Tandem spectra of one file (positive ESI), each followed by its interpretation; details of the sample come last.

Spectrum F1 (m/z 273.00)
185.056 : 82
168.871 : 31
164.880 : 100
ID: Reads as inorganic or metal-containing ion. A better scan would help confirm this. tR 0.6 min.

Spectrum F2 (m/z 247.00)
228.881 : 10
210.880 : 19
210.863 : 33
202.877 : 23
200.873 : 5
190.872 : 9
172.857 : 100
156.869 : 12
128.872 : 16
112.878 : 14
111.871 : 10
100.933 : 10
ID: Reads as inorganic or metal-containing ion. tR 0.6 min.

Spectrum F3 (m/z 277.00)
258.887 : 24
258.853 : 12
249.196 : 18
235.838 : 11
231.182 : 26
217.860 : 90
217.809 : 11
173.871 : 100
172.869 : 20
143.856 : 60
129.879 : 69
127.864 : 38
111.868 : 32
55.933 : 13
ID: Reads as inorganic or metal-containing ion. tR 0.6 min.

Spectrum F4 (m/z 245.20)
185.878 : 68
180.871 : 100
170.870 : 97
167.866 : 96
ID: Reads as inorganic or metal-containing ion. A better scan would help confirm this. tR 0.6 min.

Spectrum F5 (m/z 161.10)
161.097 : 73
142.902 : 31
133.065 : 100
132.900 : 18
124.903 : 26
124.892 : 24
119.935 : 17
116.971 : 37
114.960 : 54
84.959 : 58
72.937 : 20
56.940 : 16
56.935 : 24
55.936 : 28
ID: Reads as inorganic or metal-containing ion. A better scan would help confirm this. tR 0.6 min.

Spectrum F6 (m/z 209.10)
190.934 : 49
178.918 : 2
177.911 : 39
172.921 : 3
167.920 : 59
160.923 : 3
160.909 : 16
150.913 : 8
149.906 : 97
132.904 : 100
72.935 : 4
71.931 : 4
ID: Reads as inorganic or metal-containing ion. tR 0.6 min.

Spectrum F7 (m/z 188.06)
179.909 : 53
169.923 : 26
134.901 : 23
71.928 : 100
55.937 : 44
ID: Reads as inorganic or metal-containing ion. A better scan would help confirm this. tR 0.6 min.

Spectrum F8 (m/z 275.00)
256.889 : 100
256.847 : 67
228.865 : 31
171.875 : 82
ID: Reads as inorganic or metal-containing ion. A better scan would help confirm this. tR 0.6 min.

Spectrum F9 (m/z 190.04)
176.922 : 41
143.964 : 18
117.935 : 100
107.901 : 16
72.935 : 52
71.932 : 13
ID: Reads as inorganic or metal-containing ion. A better scan would help confirm this. tR 0.6 min.

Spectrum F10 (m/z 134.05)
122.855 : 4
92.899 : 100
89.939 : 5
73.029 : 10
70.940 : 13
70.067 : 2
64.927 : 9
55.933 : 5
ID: Reads as inorganic or metal-containing ion. The spectrum may be mixed. tR 0.6 min.

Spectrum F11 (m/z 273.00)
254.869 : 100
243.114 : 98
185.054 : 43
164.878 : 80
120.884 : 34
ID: Reads as inorganic or metal-containing ion. A better scan would help confirm this. tR 0.6 min.

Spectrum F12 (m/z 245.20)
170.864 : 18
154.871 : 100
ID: Reads as inorganic or metal-containing ion. A better scan would help confirm this. tR 0.6 min.

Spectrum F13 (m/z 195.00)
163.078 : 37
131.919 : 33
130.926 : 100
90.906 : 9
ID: Reads as inorganic or metal-containing ion. A better scan would help confirm this. tR 0.6 min.

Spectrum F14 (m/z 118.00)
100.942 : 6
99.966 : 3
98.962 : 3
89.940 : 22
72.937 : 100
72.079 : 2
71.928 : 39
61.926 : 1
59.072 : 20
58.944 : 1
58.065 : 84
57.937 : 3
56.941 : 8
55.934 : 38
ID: Reads as inorganic or metal-containing ion. tR 0.6 min.

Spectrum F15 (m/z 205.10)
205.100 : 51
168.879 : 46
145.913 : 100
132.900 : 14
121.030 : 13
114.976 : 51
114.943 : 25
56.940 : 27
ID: Reads as inorganic or metal-containing ion. A better scan would help confirm this. tR 0.6 min.

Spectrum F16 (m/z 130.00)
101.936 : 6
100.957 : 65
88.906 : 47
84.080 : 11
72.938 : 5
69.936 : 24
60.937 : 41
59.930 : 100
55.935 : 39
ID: Reads as inorganic or metal-containing ion. tR 0.6 min.

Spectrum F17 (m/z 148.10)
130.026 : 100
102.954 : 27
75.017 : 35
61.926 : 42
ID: Reads as inorganic or metal-containing ion. A better scan would help confirm this. tR 0.6 min.

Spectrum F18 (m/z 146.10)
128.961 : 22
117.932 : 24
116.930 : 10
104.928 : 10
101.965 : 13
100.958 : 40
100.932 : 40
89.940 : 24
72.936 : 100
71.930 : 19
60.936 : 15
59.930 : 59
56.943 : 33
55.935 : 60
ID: Reads as inorganic or metal-containing ion. tR 0.6 min.

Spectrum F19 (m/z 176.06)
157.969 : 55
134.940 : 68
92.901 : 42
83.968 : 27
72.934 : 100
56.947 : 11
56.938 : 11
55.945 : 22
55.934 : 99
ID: Reads as inorganic or metal-containing ion. A better scan would help confirm this. tR 0.6 min.

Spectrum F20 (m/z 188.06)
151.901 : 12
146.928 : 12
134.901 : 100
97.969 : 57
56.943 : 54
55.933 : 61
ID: Reads as inorganic or metal-containing ion. A better scan would help confirm this. tR 0.6 min.

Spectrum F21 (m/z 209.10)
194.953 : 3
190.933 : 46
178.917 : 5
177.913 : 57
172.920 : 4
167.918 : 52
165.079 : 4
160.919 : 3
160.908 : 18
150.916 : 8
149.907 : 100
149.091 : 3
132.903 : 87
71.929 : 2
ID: Reads as inorganic or metal-containing ion. tR 0.6 min.

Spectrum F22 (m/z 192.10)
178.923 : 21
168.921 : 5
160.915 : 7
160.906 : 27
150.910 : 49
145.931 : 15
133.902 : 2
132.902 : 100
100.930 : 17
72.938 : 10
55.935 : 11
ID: Reads as inorganic or metal-containing ion. tR 0.6 min.

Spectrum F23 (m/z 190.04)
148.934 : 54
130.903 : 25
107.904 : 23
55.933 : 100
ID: Reads as inorganic or metal-containing ion. A better scan would help confirm this. tR 0.6 min.

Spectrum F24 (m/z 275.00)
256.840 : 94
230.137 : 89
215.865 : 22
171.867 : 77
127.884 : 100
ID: Reads as inorganic or metal-containing ion. A better scan would help confirm this. tR 0.6 min.

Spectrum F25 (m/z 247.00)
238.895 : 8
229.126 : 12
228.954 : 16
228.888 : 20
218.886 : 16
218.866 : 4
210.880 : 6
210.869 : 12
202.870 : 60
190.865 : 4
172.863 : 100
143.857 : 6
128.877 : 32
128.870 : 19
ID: Reads as inorganic or metal-containing ion. tR 0.6 min.

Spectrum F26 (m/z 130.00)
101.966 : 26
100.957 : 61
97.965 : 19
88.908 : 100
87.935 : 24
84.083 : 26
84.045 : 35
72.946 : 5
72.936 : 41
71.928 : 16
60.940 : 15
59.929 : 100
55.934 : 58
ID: Reads as inorganic or metal-containing ion. tR 0.5 min.

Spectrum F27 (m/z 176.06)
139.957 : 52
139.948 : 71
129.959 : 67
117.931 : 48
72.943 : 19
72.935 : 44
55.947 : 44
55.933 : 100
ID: Reads as inorganic or metal-containing ion. A better scan would help confirm this. tR 0.6 min.

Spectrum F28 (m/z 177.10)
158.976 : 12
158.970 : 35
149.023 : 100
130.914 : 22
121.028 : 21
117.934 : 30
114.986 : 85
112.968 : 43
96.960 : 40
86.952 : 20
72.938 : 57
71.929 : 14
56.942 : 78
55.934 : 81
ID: Reads as inorganic or metal-containing ion. tR 0.6 min.

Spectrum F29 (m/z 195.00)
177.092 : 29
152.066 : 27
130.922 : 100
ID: Reads as inorganic or metal-containing ion. A better scan would help confirm this. tR 0.6 min.

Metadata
Organism or sample type: Mus musculus
Mass spectrometer: ABI Sciex 5600 TripleTOF
This injection: treatment: none (chow diet); material: serum; genotype: wild type; chromatography: Reversed phase; ACQUITY UPLC BEH C18 (100 x 2.1mm,1.7um)
Dataset: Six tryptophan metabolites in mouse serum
